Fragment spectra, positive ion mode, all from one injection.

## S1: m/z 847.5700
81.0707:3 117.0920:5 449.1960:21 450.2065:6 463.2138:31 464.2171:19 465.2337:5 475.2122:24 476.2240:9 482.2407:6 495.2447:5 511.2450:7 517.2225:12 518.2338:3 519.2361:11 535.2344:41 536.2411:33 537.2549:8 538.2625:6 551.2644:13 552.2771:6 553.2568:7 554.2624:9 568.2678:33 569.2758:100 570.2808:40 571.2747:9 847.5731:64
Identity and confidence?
Ion formula probably C53H75N4O5+. Estimated probability 0.67. Observed at 385 s.
Fragment ions: 847.5731: C53H75N4O5+ (precursor) | 569.2758: C33H37N4O5+ | 568.2678: C33H36N4O5+• | 554.2624: C33H36N3O5+ | 552.2771: C35H38NO5+ | 551.2644: C33H35N4O4+ | 536.2411: C34H34NO5+ | 535.2344: C32H31N4O4+ | 517.2225: C34H31NO4+• | 476.2240: C32H30NO3+ | 475.2122: C30H27N4O2+ | 465.2337: C34H29N2+ | 464.2171: C26H30N3O5+ | 463.2138: C29H27N4O2+ | 450.2065: C30H28NO3+ | 449.1960: C28H25N4O2+ | 117.0920: C6H13O2+

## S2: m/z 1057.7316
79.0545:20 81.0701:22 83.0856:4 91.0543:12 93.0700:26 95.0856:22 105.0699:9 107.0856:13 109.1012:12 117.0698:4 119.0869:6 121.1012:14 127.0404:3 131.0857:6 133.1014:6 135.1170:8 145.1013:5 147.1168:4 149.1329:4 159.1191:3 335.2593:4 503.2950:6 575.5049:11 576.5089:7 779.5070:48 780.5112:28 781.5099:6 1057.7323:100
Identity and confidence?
Fragments with one fitting formula: 149.1329 C11H17+, 147.1168 C11H15+, 145.1013 C11H13+, 135.1170 C10H15+, 133.1014 C10H13+, 131.0857 C10H11+, 121.1012 C9H13+, 117.0698 C9H9+, 109.1012 C8H13+, 107.0856 C8H11+, 105.0699 C8H9+, 95.0856 C7H11+, 93.0700 C7H9+, 91.0543 C7H7+, 83.0856 C6H11+, 81.0701 C6H9+, 79.0545 C6H7+. Often a marker: 91.0543 (benzyl or tropylium); isomers are possible. Observed at 390 s.

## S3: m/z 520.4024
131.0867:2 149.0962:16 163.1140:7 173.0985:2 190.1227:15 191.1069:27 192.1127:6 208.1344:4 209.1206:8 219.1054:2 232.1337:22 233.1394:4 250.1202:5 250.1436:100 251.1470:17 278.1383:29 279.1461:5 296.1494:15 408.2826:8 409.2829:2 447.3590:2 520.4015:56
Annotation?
Candidate ion formulas, none certain: C28H58NO5S+, score 0.15; C31H54NO5+, score 0.11. Observed at 377 s.

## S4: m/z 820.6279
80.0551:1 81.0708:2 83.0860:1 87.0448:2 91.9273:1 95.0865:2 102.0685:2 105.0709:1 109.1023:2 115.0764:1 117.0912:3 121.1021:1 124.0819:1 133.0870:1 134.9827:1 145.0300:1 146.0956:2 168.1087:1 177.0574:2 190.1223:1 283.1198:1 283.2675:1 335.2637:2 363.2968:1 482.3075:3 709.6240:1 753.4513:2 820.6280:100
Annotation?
Likely the lipid HexCer 40:2;O3 (C46H87NO9, [M+Na]+). This ion alone may not settle the call. Estimated probability 0.89. Observed at 388 s.
Fragment ions: 820.6280: C46H87NNaO9+ (precursor) | 482.3075: C24H45NNaO7+ | 190.1223: C12H16NO+ | 177.0574: C13H7N+• | 146.0956: C10H12N+ | 121.1021: C9H13+ | 117.0912: C6H13O2+ | 115.0764: C6H11O2+ | 105.0709: C8H9+ | 95.0865: C7H11+ | 87.0448: C4H7O2+ | 83.0860: C6H11+ | 81.0708: C6H9+

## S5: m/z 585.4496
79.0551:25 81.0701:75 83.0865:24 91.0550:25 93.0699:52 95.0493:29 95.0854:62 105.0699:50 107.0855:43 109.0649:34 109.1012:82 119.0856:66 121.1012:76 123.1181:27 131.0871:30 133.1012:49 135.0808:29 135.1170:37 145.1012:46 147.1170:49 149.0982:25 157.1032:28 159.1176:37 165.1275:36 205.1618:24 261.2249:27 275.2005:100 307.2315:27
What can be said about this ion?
Ion formula probably C37H61O5+. Observed at 384 s.
Fragment ions: 275.2005: C18H27O2+ | 165.1275: C11H17O+ | 159.1176: C12H15+ | 147.1170: C11H15+ | 145.1012: C11H13+ | 135.1170: C10H15+ | 135.0808: C9H11O+ | 133.1012: C10H13+ | 121.1012: C9H13+ | 119.0856: C9H11+ | 109.1012: C8H13+ | 109.0649: C7H9O+ | 107.0855: C8H11+ | 105.0699: C8H9+ | 95.0854: C7H11+ | 95.0493: C6H7O+ | 93.0699: C7H9+ | 91.0550: C7H7+ | 83.0865: C6H11+ | 81.0701: C6H9+ | 79.0551: C6H7+

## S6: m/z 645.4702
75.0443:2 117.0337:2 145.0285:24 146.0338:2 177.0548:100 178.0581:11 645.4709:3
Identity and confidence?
Ion formula probably C39H65O7+. Estimated probability 0.87. Observed at 382 s.
Fragment ions: 645.4709: C39H65O7+ (precursor) | 177.0548: C10H9O3+ | 145.0285: C9H5O2+

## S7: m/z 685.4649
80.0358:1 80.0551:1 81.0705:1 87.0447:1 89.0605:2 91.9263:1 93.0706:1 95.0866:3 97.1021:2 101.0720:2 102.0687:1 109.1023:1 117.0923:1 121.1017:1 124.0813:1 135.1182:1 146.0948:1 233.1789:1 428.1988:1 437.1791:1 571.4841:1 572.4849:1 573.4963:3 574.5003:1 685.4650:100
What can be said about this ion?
Fragments with one fitting formula: 121.1017 C9H13+, 97.1021 C7H13+, 93.0706 C7H9+, 89.0605 C4H9O2+, 87.0447 C4H7O2+, 81.0705 C6H9+. Often a marker: 89.0605 (polyethylene glycol unit); isomers are possible. Observed at 382 s.

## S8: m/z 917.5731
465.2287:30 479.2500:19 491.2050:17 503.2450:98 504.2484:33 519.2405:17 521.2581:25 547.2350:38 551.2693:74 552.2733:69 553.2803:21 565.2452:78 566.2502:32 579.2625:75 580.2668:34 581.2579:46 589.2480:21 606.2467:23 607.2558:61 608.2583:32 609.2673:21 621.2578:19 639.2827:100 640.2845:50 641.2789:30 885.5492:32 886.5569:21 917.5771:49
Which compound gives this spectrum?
Ion formula probably C56H77N4O7+. Estimated probability 0.54. Observed at 378 s.
Fragment ions: 917.5771: C56H77N4O7+ (precursor) | 886.5569: C55H74N4O6+• | 885.5492: C55H73N4O6+ (loss of CH4O) | 639.2827: C36H39N4O7+ | 621.2578: C37H37N2O7+ | 607.2558: C35H35N4O6+ | 606.2467: C37H36NO7+ | 589.2480: C35H33N4O5+ | 579.2625: C34H35N4O5+ | 565.2452: C33H33N4O5+ | 553.2803: C33H37N4O4+ | 551.2693: C35H37NO5+• | 547.2350: C33H31N4O4+ | 521.2581: C32H33N4O3+ | 491.2050: C29H31O7+
Structure candidates for C56H76N4O7 [M+H]+, most likely first: C=Cc1c(C)c2cc3nc(c4c5nc(cc6[nH]c(cc1[nH]2)c(C)c6CC)C(C)=C5C(=O)OC4(OC)C(=O)OC)C(CCC(=O)OCC=C(C)CCCC(C)CCCC(C)CCCC(C)C)C3C 27% | C=Cc1c2[nH]c(c1C)C=C1N=C(C(=C(O)C(=O)OC)C3=NC(=CC4=NC(=C2)C(C)=C4CC)C(C)=C3C(=O)OC)C(CCC(=O)OCC=C(C)CCCC(C)CCCC(C)CCCC(C)C)C1C 4% | not listed 69%

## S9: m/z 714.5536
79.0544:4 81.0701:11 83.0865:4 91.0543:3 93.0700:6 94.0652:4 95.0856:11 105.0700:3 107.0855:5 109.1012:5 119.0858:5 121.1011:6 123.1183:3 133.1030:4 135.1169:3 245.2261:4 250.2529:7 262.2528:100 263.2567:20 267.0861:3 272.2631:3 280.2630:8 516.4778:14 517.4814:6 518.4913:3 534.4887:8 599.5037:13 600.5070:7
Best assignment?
A weak lead: HexCer 34:2;O3, C40H75NO9, [M+H]+. Estimated probability 0.59. Observed at 381 s.
Fragment ions: 599.5037: C39H67O4+ | 534.4887: C34H64NO3+ | 516.4778: C34H62NO2+ | 280.2630: C18H34NO+ | 262.2528: C18H32N+ | 250.2529: C17H32N+ | 245.2261: C18H29+ | 121.1011: C9H13+ | 119.0858: C9H11+ | 109.1012: C8H13+ | 107.0855: C8H11+ | 95.0856: C7H11+ | 94.0652: C6H8N+ | 93.0700: C7H9+ | 81.0701: C6H9+

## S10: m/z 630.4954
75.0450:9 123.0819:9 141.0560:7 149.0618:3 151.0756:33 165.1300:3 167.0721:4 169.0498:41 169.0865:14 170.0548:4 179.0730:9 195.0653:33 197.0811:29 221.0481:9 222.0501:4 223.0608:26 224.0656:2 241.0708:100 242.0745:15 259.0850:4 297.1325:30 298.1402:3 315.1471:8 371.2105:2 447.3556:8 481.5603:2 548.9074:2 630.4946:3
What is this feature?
Ion C35H68NO8+, likely [M+NH4]+ of C35H64O8; structure open. Estimated probability 0.81. Observed at 389 s.
Fragment ions: 630.4946: C35H68NO8+ (precursor) | 297.1325: C15H21O6+ | 241.0708: C11H13O6+ | 223.0608: C11H11O5+ | 197.0811: C10H13O4+ | 195.0653: C10H11O4+ | 169.0865: C9H13O3+ | 169.0498: C8H9O4+ | 151.0756: C9H11O2+ | 75.0450: C3H7O2+

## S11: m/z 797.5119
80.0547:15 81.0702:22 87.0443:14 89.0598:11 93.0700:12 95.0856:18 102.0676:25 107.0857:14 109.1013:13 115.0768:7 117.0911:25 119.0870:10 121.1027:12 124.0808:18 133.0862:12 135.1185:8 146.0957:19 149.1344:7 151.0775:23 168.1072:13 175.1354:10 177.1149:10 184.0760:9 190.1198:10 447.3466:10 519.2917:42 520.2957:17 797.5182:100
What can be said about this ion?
Fragments with one fitting formula: 146.0957 C10H12N+, 133.0862 C6H13O3+, 109.1013 C8H13+, 107.0857 C8H11+, 95.0856 C7H11+, 93.0700 C7H9+, 89.0598 C4H9O2+, 87.0443 C4H7O2+, 81.0702 C6H9+. Often a marker: 133.0862 (polyethylene glycol unit), 89.0598 (polyethylene glycol unit); isomers are possible. Observed at 378 s.

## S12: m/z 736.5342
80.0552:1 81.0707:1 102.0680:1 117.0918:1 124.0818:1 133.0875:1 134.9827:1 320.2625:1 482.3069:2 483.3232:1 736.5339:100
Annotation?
Ion formula probably C40H75NNaO9+. This scan alone may not settle the call. Observed at 379 s.

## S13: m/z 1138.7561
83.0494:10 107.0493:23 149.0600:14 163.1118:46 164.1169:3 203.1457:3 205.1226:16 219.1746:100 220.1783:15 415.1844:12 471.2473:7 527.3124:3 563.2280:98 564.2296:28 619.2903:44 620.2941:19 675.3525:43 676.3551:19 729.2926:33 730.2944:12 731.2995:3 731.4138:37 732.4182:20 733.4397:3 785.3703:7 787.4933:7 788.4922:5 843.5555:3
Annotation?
Ion formula probably C69H104NO12+. Estimated probability 0.55. Observed at 379 s.
Fragment ions: 787.4933: C52H67O6+ | 731.4138: C44H59O9+ | 729.2926: C41H45O12+ | 675.3525: C40H51O9+ | 415.1844: C19H29NO9+• | 219.1746: C15H23O+ | 205.1226: C13H17O2+ | 163.1118: C11H15O+ | 149.0600: C9H9O2+ | 107.0493: C7H7O+ | 83.0494: C5H7O+
Structure candidates for C69H100O12 [M+NH4]+, most likely first: CC(C)(C)c1cc(CCC(=O)OC(OC(=O)CCc2cc(C(C)(C)C)c(O)c(C(C)(C)C)c2)(OC(=O)CCc2cc(C(C)(C)C)c(O)c(C(C)(C)C)c2)OC(=O)CCc2cc(C(C)(C)C)c(O)c(C(C)(C)C)c2)cc(C(C)(C)C)c1O 11% | CC(C)(C)c1cc(CCC(=O)OCC(COC(=O)CCc2cc(C(C)(C)C)c(O)c(C(C)(C)C)c2)(COC(=O)CCc2cc(C(C)(C)C)c(O)c(C(C)(C)C)c2)COC(=O)CCc2cc(C(C)(C)C)c(O)c(C(C)(C)C)c2)ccc1O 9% | not listed 80%

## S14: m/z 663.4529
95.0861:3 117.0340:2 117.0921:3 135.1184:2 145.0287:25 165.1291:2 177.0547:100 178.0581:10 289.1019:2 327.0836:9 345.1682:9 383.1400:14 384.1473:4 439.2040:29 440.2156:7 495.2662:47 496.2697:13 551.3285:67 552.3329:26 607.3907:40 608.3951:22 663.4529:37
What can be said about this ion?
The ion is C42H64O4P+. Estimated probability 0.98. Observed at 381 s.
Fragment ions: 663.4529: C42H64O4P+ (precursor) | 607.3907: C38H56O4P+ (loss of C4H8) | 551.3285: C34H48O4P+ | 495.2662: C30H40O4P+ | 439.2040: C26H32O4P+ | 383.1400: C22H24O4P+

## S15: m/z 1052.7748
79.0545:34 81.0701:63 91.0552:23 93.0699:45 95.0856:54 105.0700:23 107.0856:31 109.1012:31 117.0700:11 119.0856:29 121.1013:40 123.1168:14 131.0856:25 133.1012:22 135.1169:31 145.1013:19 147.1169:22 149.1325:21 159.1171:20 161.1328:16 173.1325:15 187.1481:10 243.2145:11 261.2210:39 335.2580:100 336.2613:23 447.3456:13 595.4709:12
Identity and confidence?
Fragments with one fitting formula: 173.1325 C13H17+, 161.1328 C12H17+, 159.1171 C12H15+, 149.1325 C11H17+, 147.1169 C11H15+, 145.1013 C11H13+, 135.1169 C10H15+, 133.1012 C10H13+, 131.0856 C10H11+, 123.1168 C9H15+, 121.1013 C9H13+, 119.0856 C9H11+, 117.0700 C9H9+, 109.1012 C8H13+, 107.0856 C8H11+, 105.0700 C8H9+, 95.0856 C7H11+, 93.0699 C7H9+, 91.0552 C7H7+, 81.0701 C6H9+, 79.0545 C6H7+. Often a marker: 91.0552 (benzyl or tropylium); isomers are possible. Observed at 386 s.

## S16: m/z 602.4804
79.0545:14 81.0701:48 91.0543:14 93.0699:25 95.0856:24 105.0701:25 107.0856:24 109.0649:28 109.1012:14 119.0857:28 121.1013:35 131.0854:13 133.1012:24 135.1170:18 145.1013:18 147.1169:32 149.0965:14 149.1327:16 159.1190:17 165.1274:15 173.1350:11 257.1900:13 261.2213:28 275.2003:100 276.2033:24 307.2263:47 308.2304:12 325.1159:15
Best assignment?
Ion formula probably C37H64NO5+. Estimated probability 0.56. Observed at 382 s.
Fragment ions: 307.2263: C19H31O3+ | 275.2003: C18H27O2+ | 261.2213: C18H29O+ | 257.1900: C18H25O+ | 165.1274: C11H17O+ | 149.1327: C11H17+ | 149.0965: C10H13O+ | 147.1169: C11H15+ | 145.1013: C11H13+ | 135.1170: C10H15+ | 133.1012: C10H13+ | 131.0854: C10H11+ | 121.1013: C9H13+ | 119.0857: C9H11+ | 109.1012: C8H13+ | 109.0649: C7H9O+ | 107.0856: C8H11+ | 105.0701: C8H9+ | 95.0856: C7H11+ | 93.0699: C7H9+ | 91.0543: C7H7+ | 81.0701: C6H9+ | 79.0545: C6H7+

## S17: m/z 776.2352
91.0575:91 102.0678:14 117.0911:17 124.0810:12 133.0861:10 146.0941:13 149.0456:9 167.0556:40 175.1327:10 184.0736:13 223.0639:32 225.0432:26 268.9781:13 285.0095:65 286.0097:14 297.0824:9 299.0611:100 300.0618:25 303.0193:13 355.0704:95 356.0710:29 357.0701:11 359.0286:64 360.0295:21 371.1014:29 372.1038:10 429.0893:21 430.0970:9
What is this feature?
Likely siloxane background ion. Estimated probability 0.95. Observed at 381 s.

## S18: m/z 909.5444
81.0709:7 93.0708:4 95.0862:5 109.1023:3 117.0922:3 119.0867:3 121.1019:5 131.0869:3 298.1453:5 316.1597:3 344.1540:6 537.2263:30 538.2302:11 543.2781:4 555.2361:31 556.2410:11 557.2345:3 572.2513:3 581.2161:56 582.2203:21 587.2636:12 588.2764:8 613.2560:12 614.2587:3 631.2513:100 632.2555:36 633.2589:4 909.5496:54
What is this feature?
Fragments with one fitting formula: 95.0862 C7H11+, 81.0709 C6H9+. Observed at 385 s.

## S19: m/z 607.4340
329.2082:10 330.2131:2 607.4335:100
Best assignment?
Ion formula probably C37H60NaO5+. Observed at 386 s.
Fragment ions: 607.4335: C37H60NaO5+ (precursor) | 329.2082: C19H30NaO3+

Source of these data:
Sample origin: Zea mays
Instrument: Q-Exactive
Study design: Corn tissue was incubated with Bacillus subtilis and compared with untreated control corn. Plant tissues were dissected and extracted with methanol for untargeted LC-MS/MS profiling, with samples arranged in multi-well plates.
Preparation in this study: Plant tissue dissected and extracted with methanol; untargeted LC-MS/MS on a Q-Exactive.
Material: corn plant tissue
Treatment: untreated control
Extract: methanol
Study: Corn-Bacillus Interaction V
